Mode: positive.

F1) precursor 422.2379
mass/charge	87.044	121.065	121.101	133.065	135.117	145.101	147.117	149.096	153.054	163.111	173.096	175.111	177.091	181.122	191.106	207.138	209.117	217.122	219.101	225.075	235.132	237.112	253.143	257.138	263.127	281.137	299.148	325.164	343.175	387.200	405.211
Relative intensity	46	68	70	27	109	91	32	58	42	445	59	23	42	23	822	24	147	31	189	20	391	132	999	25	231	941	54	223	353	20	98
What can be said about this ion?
Likely formula C19H32O9 ([M+NH4]+, ion C19H36NO9+). Much of the strong signal is not assigned to this ion. Retention 169 s.

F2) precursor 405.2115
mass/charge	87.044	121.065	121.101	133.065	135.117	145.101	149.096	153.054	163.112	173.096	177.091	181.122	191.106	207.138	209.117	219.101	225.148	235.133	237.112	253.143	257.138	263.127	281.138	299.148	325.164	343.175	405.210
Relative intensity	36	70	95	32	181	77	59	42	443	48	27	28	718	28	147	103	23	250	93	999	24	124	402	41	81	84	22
annotation	-	C8H9O+	C9H13+	-	C10H15+	C11H13+	C10H13O+	C8H9O3+	C11H15O+	C12H13O+	-	-	C12H15O2+	-	C12H17O3+	C13H15O3+	-	-	-	C14H21O4+	-	-	-	C15H23O6+	C17H25O6+	C17H27O7+	C19H33O9+ precursor
What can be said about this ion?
Likely formula C19H32O9 ([M+H]+, ion C19H33O9+). (p = 0.82). Retention 169 s.

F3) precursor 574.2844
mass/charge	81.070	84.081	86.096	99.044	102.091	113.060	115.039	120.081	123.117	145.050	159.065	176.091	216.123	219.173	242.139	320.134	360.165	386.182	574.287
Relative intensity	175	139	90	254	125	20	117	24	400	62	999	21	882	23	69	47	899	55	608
annotation	C6H9+	C5H10N+	C5H12N+	C5H7O2+	C5H12NO+	-	C5H7O3+	-	C9H15+	C6H9O4+	C7H11O4+	-	C10H18NO4+	-	C12H20NO4+	C13H22NO8+	C16H26NO8+	C18H28NO8+	C27H44NO12+ precursor
What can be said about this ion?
Ion formula probably C27H44NO12+. (p = 0.78). Retention 174 s.

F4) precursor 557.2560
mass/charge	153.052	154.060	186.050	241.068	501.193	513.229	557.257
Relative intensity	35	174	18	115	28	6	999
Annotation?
Ion formula probably C27H41O12+. Another ion of the same compound would help confirm this. Retention 174 s.

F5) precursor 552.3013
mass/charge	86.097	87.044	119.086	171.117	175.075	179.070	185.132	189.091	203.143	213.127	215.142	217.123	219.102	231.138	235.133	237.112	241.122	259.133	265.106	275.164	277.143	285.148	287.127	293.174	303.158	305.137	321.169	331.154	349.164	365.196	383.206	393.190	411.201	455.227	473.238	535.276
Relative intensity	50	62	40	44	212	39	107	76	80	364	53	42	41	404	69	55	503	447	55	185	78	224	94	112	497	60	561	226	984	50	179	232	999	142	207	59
annotation	C5H12N+	C4H7O2+	C9H11+	C13H15+	C11H11O2+	-	C14H17+	C12H13O2+	C14H19O+	C15H17O+	C15H19O+	C14H17O2+	C13H15O3+	C15H19O2+	C14H19O3+	C13H17O4+	C16H17O2+	C16H19O3+	C14H17O5+	C17H23O3+	-	C18H21O3+	C17H19O4+	C17H25O4+	C18H23O4+	-	C18H25O5+	C19H23O5+	C19H25O6+	C20H29O6+	C20H31O7+	C21H29O7+	C21H31O8+	C24H31N4O5+	C24H33N4O6+	C26H39N4O8+
What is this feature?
Likely formula C26H41N5O8 ([M+H]+, ion C26H42N5O8+). This scan alone may not settle the call. (p = 0.78). Retention 175 s.

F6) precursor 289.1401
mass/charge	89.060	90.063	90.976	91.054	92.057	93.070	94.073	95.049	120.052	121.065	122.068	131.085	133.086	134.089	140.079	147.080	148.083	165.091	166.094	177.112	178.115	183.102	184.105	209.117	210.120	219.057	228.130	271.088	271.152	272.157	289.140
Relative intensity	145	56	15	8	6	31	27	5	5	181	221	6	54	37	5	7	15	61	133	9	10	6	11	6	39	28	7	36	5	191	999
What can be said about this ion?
Ion formula probably C15H22NaO4+. Another ion of the same compound would help confirm this. Retention 176 s.

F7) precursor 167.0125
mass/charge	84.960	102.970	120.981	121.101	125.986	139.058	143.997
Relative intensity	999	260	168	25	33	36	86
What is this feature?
Likely inorganic or metal-containing ion. (p = 0.80). Retention 178 s.

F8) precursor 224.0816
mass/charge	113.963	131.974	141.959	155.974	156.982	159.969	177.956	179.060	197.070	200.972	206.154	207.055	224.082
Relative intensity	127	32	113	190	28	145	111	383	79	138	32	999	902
annotation	-	-	-	-	-	-	-	C12H7N2+	C12H9N2O+	-	-	C13H7N2O+	C13H10N3O+ precursor
Identity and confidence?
Tentatively phenazine-1-carboxamide, NC(=O)c1cccc2nc3ccccc3nc12 (C13H9N3O, [M+H]+). This scan alone may not settle the call. (p = 0.61). Retention 178 s.
Candidates for C13H9N3O [M+H]+, with the chance of each: phenazine-1-carboxamide, NC(=O)c1cccc2nc3ccccc3nc12, p=61% | none of these, p=39%

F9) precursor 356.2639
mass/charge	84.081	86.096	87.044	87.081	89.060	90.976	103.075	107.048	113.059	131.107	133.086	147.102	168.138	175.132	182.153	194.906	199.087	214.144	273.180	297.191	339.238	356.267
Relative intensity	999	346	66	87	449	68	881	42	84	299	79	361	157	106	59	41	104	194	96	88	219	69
annotation	-	-	C4H7O2+	C5H11O+	C4H9O2+	-	C5H11O2+	C7H7O+	C6H9O2+	C7H15O2+	C6H13O3+	C7H15O3+	C10H18NO+	C9H19O3+	-	-	-	-	-	C13H29O7+	C16H35O7+	C16H38NO7+ precursor
Identity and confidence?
Ion formula probably C16H38NO7+. The call may need more than this one scan. (p = 0.66). Retention 179 s.

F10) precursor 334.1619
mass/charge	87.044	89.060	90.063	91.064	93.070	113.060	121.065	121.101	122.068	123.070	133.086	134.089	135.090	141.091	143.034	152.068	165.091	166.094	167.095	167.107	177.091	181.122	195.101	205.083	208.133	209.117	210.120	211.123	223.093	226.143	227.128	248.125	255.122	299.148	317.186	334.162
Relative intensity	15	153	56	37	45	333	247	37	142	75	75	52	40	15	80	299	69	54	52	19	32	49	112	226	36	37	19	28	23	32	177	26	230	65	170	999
annotation	C4H7O2+	C4H9O2+	-	-	C7H9+	C6H9O2+	C8H9O+	C9H13+	-	-	C6H13O3+	-	-	C8H13O2+	C6H7O4+	C6H11NNaO2+	C10H13O2+	-	C9H13NO2+•	C10H15O2+	C11H13O2+	C11H17O2+	C11H15O3+	C10H14NaO3+	C12H18NO2+	C12H17O3+	-	-	C10H16NaO4+	C12H20NO3+	C12H19O4+	C12H19NNaO3+	C13H19O5+	-	-	C16H25NNaO5+ precursor
Annotation?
Ion formula probably C16H25NNaO5+. This scan alone may not settle the call. (p = 0.71). Retention 181 s.

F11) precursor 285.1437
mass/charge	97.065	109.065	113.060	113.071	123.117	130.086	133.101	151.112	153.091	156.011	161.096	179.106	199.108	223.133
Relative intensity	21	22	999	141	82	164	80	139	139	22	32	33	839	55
annotation	-	-	C6H9O2+	C5H9N2O+	C9H15+	C6H12NO2+	C10H13+	C10H15O+	C9H13O2+	-	-	-	C9H15N2O3+	-
Best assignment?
Likely formula C13H20N2O5 ([M+H]+, ion C13H21N2O5+). (p = 0.89). Retention 183 s.
Candidates for C13H20N2O5 [M+H]+, with the chance of each: C=C(C)C(=O)OCCNC(=O)NCCOC(=O)C(=C)C, p=50% | none of these, p=50%

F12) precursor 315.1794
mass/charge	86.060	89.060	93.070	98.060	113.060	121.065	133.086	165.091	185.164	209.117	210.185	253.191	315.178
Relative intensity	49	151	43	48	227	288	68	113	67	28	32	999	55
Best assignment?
Ion formula C16H27O6+; adduct and structure open. This scan alone may not settle the call. Much of the strong signal is not assigned to this ion. Retention 183 s.

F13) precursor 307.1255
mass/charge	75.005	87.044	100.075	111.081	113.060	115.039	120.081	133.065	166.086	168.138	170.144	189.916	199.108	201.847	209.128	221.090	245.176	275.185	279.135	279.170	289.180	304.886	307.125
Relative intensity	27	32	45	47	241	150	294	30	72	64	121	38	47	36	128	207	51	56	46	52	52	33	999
annotation	-	C4H7O2+	C5H10NO+	C7H11O+	C6H9O2+	C5H7O3+	C8H10N+	C9H9O+	C9H12NO2+	C10H18NO+	-	-	C9H15N2O3+	-	C11H17N2O2+	C9H14N2NaO3+	-	-	-	-	-	-	C13H20N2NaO5+ precursor
Identity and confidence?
Likely formula C13H20N2O5 ([M+Na]+, ion C13H20N2NaO5+). This scan alone may not settle the call. (p = 0.72). Retention 183 s.
Candidates for C13H20N2O5 [M+Na]+, with the chance of each: C=C(C)C(=O)OCCN(CCOC(=O)C(=C)C)C(N)=O, p=17% | C=C(C)C(=O)OCCNC(=O)NCCOC(=O)C(=C)C, p=15% | none of these, p=68%

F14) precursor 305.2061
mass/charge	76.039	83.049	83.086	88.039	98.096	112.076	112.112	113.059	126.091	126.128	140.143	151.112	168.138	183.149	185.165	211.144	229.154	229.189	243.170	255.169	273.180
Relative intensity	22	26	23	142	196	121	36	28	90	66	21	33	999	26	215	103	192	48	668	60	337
annotation	-	-	-	C3H6NO2+	C6H12N+	C6H10NO+	-	-	C7H12NO+	C8H16N+	-	-	C10H18NO+	-	C10H21N2O+	C11H19N2O2+	C11H21N2O3+	-	C12H23N2O3+	C13H23N2O3+	C13H25N2O4+
Which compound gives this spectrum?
Likely formula C14H28N2O5 ([M+H]+, ion C14H29N2O5+). (p = 0.72). Retention 184 s.

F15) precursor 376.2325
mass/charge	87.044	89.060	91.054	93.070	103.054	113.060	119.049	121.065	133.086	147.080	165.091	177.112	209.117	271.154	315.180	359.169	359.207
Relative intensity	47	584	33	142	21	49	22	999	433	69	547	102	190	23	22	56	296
annotation	C4H7O2+	C4H9O2+ from *CCOCCO	-	C7H9+	-	C6H9O2+	-	C8H9O+ from *CCOc1ccccc1	C6H13O3+ from *CCOCCOCCO	C10H11O+	C10H13O2+ from *CCOCCOc1ccccc1	C8H17O4+ from *CCOCCOCCOCCO	-	-	-	-	C18H31O7+
What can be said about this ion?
Likely OCCOCCOCCOCCOCCOCCOc1ccccc1 (C18H30O7, [M+NH4]+). (p = 0.78). Retention 187 s.
Candidates for C18H30O7 [M+NH4]+, with the chance of each: OCCOCCOCCOCCOCCOCCOc1ccccc1, p=78% | none of these, p=22%

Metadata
Sample origin: Homo sapiens
Instrument: Q Exactive
Run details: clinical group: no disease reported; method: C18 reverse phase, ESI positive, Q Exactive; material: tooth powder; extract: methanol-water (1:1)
Study: phase2 1000 teeth
Keywords: Teeth, Stains
